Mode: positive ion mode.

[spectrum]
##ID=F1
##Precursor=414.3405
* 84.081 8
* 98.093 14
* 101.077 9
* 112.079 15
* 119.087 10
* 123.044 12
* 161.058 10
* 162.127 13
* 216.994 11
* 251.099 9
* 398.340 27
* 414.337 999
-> Tentative composition C27H44NO2+. This scan alone may not settle the call. Observed at 3.6 min.

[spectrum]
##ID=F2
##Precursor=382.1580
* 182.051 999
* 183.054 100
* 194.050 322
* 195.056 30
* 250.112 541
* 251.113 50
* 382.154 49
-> [M+H]+ of C16H23N5O4S, probably CSc1nc(NCC=C(C)C)c2ncn(C3OC(CO)C(O)C3O)c2n1. Class: Purine nucleosides. Estimated probability 0.74. Observed at 3.6 min.
Peak assignments: 182.051 C6H8N5S+ | 250.112 C10H20NO4S+ (loss of C6H4N4) | 382.154 C16H24N5O4S+ precursor
Ranked candidates for C16H23N5O4S [M+H]+: CSc1nc(NCC=C(C)C)c2ncn(C3OC(CO)C(O)C3O)c2n1: 0.74 | something else: 0.26

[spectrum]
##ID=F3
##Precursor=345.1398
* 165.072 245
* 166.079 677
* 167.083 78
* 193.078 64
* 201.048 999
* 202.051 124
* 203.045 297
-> [M+H]+ of C19H21ClN2O2, probably De(carboxymethoxy) cetirizine acetic acid, O=C(O)CN1CCN(C(c2ccccc2)c2ccc(Cl)cc2)CC1. Class: Benzene and substituted derivatives. Estimated probability 0.78. Observed at 3.6 min.
Peak assignments: 165.072 C13H9+ (loss of C6H13ClN2O2) | 166.079 C13H10+• | 193.078 C13H9N2+ (loss of C6H13ClO2) | 201.048 C13H10Cl+ from *C(c1ccccc1)c1ccc(Cl)cc1
Ranked candidates for C19H21ClN2O2 [M+H]+: De(carboxymethoxy) cetirizine acetic acid, O=C(O)CN1CCN(C(c2ccccc2)c2ccc(Cl)cc2)CC1: 0.78 | something else: 0.22

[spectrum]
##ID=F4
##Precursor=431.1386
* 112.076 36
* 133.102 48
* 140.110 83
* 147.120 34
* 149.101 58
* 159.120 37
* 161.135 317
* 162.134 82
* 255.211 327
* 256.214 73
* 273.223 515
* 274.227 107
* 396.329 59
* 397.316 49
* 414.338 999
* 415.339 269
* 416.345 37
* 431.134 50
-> Ion formula C20H25ClN2NaO5+; adduct and structure open. This ion alone may not settle the call. Some main peaks are unassigned, so the spectrum may be mixed. Observed at 3.7 min.

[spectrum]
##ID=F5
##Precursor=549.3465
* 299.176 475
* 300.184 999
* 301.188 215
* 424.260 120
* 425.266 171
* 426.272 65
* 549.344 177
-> C32H45N4O4+; most likely C32H44N4O4 as [M+H]+. No structure assigned. Class: Tetrapyrroles and derivatives. This scan alone may not settle the call. Estimated probability 0.84. Observed at 3.7 min.
Peak assignments: 299.176 C18H23N2O2+ | 300.184 C18H24N2O2+• | 549.344 C32H45N4O4+ precursor

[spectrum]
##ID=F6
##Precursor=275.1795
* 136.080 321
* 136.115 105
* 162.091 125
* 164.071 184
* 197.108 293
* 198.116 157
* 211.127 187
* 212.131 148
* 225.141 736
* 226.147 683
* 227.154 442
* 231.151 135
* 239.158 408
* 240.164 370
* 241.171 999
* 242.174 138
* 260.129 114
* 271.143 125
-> Likely calcium adduct ion: CaC13H28N2Na+. Estimated probability 0.65. Observed at 3.7 min.

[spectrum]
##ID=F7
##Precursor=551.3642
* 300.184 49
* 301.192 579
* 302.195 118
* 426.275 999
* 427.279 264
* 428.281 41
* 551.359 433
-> Tentative composition C32H47N4O4+. Observed at 3.8 min.

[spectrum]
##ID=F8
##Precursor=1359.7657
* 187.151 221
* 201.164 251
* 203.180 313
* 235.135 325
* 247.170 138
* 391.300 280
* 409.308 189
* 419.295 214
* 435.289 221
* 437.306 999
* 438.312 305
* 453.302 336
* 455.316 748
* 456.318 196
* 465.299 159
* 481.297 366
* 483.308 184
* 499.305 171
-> Likely Coreanoside F1, CC1CCC2(C(=O)OC3OC(CO)C(O)C(O)C3O)CCC3(C)C(=CCC4C5(C)CC(O)C(O)C(C)(C(=O)OC6C(O)CC7(C)C(CCC8(C)C7CC=C7C9C(C(=O)OC%10OC(CO)C(O)C(O)C%10O)(CCC(C)C9(C)O)CCC78C)C6(CO)C(=O)O)C5CCC43C)C2C1(C)O or a close isomer (C72H110O24, [M+H]+). Estimated probability 0.84. Observed at 3.8 min.
Peak assignments: 187.151 C14H19+ | 201.164 C15H21+ | 203.180 C15H23+ | 235.135 C14H19O3+ | 247.170 C16H23O2+ | 437.306 C29H41O3+ | 453.302 C29H41O4+ | 455.316 C29H43O4+ | 481.297 C30H41O5+ | 483.308 C37H39+ | 499.305 C37H39O+
Ranked candidates for C72H110O24 [M+H]+: Coreanoside F1, CC1CCC2(C(=O)OC3OC(CO)C(O)C(O)C3O)CCC3(C)C(=CCC4C5(C)CC(O)C(O)C(C)(C(=O)OC6C(O)CC7(C)C(CCC8(C)C7CC=C7C9C(C(=O)OC%10OC(CO)C(O)C(O)C%10O)(CCC(C)C9(C)O)CCC78C)C6(CO)C(=O)O)C5CCC43C)C2C1(C)O: 0.26 | CC1(C)CCC2(C(=O)OC3OC(CO)C(O)C(O)C3O)CCC3(C)C(=CCC4C5(C)CC(O)C(O)C(C)(C(=O)OC6C(O)CC7(C)C(CCC8(C)C7CC=C7C9C(O)C(C)(C)CCC9(C(=O)OC9OC(CO)C(O)C(O)C9O)CCC78C)C6(CO)C(=O)O)C5CCC43C)C2C1O: 0.07 | something else: 0.67

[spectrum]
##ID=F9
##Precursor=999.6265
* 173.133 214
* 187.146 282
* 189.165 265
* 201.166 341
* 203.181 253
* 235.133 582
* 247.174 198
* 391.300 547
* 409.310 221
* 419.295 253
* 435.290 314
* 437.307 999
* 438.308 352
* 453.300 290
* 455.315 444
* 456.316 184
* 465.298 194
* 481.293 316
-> Fragments with one fitting formula: 173.133 C13H17+. No formula scored well. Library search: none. Observed at 3.8 min.

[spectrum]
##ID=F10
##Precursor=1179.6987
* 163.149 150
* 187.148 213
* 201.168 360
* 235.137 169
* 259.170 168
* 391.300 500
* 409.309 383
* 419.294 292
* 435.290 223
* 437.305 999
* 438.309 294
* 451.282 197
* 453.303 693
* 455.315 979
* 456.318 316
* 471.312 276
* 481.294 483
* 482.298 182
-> Fragments with one fitting formula: 163.149 C12H19+. No formula scored well. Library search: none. Observed at 3.8 min.

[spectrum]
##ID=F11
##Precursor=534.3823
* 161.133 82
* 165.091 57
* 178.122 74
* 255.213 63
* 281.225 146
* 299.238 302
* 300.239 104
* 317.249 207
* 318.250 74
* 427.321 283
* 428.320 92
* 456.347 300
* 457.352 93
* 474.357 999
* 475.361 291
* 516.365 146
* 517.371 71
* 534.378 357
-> Ion formula C31H52NO6+; adduct and structure open. This scan alone may not settle the call. Observed at 3.9 min.

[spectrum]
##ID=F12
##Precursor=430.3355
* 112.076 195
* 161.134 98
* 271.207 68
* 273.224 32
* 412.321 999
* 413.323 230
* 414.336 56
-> Ion formula C27H44NO3+; adduct and structure open. This scan alone may not settle the call. Observed at 3.9 min.

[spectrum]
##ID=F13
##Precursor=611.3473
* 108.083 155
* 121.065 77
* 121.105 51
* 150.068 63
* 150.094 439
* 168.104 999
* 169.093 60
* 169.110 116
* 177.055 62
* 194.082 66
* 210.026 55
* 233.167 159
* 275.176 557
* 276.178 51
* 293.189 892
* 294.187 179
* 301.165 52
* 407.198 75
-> C33H47N4O7+; most likely C33H46N4O7 as [M+H]+. No structure assigned. This scan alone may not settle the call. Estimated probability 0.75. Observed at 4.0 min.
Peak assignments: 121.065 C8H9O+ | 168.104 C9H14NO2+ | 169.110 C7H13N4O+ | 177.055 C10H9O3+ | 194.082 C10H12NO3+ | 233.167 C14H21N2O+ | 293.189 C16H25N2O3+ | 294.187 C20H24NO+

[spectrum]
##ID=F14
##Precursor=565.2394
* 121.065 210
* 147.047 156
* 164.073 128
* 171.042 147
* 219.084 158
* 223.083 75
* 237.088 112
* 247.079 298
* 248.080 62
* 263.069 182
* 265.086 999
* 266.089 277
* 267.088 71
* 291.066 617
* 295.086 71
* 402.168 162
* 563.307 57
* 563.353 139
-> Ion formula C34H33N2O6+; adduct and structure open. This scan alone may not settle the call. Observed at 4.0 min.

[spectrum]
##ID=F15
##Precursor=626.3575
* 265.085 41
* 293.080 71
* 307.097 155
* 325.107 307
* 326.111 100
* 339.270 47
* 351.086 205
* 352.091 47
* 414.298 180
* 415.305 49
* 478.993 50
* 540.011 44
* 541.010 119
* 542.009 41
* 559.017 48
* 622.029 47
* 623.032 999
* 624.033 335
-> Tentative composition C32H52NO11+. This scan alone may not settle the call. Some main peaks are unassigned, so the spectrum may be mixed. Observed at 4.1 min.

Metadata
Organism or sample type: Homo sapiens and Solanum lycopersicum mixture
Acquired on: maXis
This injection: material: mixture of human serum (NIST SRM 1950), human fecal extracts and tomato seedling extract; extract: 70/30 methanol/water, SPE Oasis HLB; serum percent: 40
Project: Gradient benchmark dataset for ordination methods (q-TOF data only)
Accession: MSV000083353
